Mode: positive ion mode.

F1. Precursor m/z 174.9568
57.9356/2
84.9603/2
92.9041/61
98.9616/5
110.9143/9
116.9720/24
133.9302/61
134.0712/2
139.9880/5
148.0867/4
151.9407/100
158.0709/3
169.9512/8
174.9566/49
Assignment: Reads as inorganic or metal-containing ion. Confidence 0.80. RT = 12.1 min

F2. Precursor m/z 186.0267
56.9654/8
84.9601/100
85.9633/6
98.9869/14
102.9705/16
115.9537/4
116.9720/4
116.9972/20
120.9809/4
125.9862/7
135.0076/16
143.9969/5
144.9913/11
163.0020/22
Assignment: Reads as inorganic or metal-containing ion. Confidence 0.80. RT = 12.3 min

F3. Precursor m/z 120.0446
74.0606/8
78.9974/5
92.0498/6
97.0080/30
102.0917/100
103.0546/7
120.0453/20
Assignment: Ion formula probably C7H6NO+. This spectrum alone may not be enough to confirm it. RT = 12.4 min

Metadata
Acquired on: Q Exactive Plus
Material: backyard soil
Extract: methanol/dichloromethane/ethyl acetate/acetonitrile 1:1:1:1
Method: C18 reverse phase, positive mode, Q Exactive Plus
Setting: city: Rural Hall
State: NC
Data set: Universtiy of Oklahoma USA soils 2019
Repository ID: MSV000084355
